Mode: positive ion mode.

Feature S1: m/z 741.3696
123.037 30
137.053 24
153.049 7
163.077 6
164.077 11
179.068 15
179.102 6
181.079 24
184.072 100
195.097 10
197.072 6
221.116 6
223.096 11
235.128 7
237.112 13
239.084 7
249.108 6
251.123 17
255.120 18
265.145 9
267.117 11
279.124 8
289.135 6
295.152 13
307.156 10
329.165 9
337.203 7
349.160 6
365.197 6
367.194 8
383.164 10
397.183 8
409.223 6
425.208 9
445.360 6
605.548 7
No confident formula. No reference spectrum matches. Elutes at 675 s.

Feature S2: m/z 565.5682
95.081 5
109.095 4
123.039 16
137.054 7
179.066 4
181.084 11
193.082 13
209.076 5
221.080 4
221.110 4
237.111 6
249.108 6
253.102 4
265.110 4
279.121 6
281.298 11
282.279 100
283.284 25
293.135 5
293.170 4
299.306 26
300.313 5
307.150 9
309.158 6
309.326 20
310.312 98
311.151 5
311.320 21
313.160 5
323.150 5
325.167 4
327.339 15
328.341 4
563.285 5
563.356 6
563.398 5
Best ion formula, uncertain: C36H73N2O2+. This scan alone may not settle the call. Elutes at 720 s.
Candidates for C36H72N2O2 [M+H]+, with the chance of each: 0.15 N-[2-(hexadecanoylamino)ethyl]octadecanamide, CCCCCCCCCCCCCCCCCC(=O)NCCNC(=O)CCCCCCCCCCCCCCC; 0.08 N-[4-(hexadecanoylamino)butyl]hexadecanamide, CCCCCCCCCCCCCCCC(=O)NCCCCNC(=O)CCCCCCCCCCCCCCC; 0.77 not listed
Peaks: 282.279 C18H36NO+; 299.306 C18H39N2O+; 309.326 C20H41N2+; 310.312 C20H40NO+; 327.339 C20H43N2O+

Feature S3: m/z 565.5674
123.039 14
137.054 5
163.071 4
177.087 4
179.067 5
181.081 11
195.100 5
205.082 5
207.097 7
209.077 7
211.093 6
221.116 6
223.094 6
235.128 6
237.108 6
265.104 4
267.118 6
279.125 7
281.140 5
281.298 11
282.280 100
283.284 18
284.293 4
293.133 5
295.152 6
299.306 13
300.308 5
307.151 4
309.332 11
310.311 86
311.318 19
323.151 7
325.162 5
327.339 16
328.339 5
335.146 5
Best ion formula, uncertain: C36H73N2O2+. This scan alone may not settle the call. Elutes at 718 s.
Candidates for C36H72N2O2 [M+H]+, with the chance of each: 0.25 N-[2-(hexadecanoylamino)ethyl]octadecanamide, CCCCCCCCCCCCCCCCCC(=O)NCCNC(=O)CCCCCCCCCCCCCCC; 0.07 N-[4-(hexadecanoylamino)butyl]hexadecanamide, CCCCCCCCCCCCCCCC(=O)NCCCCNC(=O)CCCCCCCCCCCCCCC; 0.68 not listed
Peaks: 282.280 C18H36NO+; 284.293 C18H38NO+; 299.306 C18H39N2O+; 310.311 C20H40NO+; 327.339 C20H43N2O+

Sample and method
Organism: Homo sapiens
Instrument: maXis
Run details: a blank or control run
Study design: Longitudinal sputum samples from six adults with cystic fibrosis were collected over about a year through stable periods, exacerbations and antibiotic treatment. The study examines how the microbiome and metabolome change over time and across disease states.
Material: sputum
Extract: ethyl acetate and methanol
Clinical group: cystic fibrosis
Method: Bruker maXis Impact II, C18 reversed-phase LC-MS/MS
Project: Longitudinal CF Sputum Samples
